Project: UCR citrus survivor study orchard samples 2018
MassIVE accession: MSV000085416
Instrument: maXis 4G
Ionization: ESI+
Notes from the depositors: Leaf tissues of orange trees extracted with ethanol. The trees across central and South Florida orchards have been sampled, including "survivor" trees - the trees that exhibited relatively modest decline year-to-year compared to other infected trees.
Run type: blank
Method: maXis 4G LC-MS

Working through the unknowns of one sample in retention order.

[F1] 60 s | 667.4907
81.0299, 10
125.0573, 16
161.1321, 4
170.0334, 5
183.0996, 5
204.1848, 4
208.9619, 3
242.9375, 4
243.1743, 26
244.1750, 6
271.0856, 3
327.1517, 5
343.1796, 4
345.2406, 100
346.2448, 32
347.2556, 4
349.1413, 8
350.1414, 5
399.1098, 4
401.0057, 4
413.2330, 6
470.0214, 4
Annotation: Ion formula probably C40H68NaO6+. Confidence 0.57.
Annotated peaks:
  347.2556 C20H36NaO3+
  243.1743 C17H23O+
  183.0996 C8H16NaO3+
  125.0573 C5H10NaO2+

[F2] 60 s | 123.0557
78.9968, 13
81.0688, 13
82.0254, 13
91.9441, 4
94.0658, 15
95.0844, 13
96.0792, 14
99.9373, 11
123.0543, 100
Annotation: Ion formula probably C6H7N2O+. A better scan would help confirm this.

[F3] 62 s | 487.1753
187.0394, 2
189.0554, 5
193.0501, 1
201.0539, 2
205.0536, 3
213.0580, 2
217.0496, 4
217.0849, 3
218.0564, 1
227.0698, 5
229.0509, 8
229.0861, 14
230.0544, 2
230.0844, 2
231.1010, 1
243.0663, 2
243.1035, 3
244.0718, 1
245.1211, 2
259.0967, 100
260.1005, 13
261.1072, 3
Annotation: Ranked ion formulas (unconfirmed): C21H31N2O9S+ (100% of fragment height).

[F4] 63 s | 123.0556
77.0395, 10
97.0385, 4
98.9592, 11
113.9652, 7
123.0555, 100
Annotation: Ion formula probably C6H7N2O+. A better scan would help confirm this.

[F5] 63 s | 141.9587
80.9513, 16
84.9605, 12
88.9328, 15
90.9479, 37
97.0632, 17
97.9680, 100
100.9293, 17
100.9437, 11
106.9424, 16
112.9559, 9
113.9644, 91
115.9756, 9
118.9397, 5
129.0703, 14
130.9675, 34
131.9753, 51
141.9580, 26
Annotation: Reads as inorganic or metal-containing ion. Confidence 0.80.

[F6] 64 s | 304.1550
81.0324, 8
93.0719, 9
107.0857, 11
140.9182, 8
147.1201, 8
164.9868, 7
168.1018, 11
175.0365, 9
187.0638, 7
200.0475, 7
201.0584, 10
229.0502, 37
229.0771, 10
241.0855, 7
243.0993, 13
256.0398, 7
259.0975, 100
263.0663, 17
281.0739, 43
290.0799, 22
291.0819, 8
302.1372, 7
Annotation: Ion formula probably C17H22NO4+.

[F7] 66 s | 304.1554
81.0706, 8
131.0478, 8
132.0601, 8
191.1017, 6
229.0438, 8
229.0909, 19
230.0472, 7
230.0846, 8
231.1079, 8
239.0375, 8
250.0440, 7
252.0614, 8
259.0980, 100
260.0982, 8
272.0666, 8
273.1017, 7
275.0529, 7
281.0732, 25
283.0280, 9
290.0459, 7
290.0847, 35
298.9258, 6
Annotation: Ion formula C17H22NO4+; adduct and structure open. A better scan would help confirm this.

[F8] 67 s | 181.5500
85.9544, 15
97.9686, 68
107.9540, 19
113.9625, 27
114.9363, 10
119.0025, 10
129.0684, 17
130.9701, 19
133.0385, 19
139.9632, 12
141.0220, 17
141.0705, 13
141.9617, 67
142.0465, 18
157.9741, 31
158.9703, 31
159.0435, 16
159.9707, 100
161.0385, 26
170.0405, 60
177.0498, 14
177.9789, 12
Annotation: Reads as inorganic or metal-containing ion. A better scan would help confirm this. Confidence 0.76.

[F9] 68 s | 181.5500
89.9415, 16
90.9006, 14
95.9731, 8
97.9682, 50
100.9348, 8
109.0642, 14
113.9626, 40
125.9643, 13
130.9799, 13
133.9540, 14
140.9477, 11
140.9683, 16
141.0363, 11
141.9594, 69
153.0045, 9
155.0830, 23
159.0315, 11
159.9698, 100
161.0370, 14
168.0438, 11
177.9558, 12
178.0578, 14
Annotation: Reads as inorganic or metal-containing ion. Confidence 0.65.

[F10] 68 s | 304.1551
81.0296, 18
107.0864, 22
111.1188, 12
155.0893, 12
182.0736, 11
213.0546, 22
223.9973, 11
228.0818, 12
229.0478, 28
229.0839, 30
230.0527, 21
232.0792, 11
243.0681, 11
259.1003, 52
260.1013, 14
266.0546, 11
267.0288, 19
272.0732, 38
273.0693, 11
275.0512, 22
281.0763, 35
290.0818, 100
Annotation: Ion formula C17H22NO4+; adduct and structure open. A better scan would help confirm this. Some main peaks are unassigned, so the spectrum may be mixed.

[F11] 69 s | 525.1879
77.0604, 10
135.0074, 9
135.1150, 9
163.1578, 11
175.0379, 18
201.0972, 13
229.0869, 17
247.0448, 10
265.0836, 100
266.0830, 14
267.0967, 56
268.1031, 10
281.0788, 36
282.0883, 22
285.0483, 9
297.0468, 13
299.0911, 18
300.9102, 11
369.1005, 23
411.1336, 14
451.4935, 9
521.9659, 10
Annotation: Fragments with one fitting formula: 77.0604 C3H9O2+.

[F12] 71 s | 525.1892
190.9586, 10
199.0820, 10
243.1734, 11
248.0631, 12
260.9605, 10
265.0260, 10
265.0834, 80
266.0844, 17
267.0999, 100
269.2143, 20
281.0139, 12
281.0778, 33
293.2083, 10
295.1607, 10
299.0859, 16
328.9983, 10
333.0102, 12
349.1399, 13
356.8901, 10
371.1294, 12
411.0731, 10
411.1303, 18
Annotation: No confident match or formula.

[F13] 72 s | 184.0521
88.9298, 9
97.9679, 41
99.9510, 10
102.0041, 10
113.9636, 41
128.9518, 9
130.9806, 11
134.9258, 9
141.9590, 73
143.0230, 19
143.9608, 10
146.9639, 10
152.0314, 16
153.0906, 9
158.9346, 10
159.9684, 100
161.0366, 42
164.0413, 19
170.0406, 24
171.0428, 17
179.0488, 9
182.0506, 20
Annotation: Unknown.

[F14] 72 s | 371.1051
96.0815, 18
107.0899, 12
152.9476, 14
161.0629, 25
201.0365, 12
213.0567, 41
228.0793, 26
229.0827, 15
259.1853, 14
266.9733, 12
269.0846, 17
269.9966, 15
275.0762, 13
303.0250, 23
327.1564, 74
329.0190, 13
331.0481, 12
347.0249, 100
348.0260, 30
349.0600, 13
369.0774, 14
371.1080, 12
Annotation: Fragments with one fitting formula: 96.0815 C6H10N+.

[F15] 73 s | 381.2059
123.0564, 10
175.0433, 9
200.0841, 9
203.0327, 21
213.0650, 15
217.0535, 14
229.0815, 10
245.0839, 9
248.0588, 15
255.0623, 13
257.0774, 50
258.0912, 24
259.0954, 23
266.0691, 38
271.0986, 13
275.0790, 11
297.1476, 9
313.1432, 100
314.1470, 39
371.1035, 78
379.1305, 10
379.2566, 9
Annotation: Ion formula probably C24H29O4+. Some main peaks are unassigned, so the spectrum may be mixed.
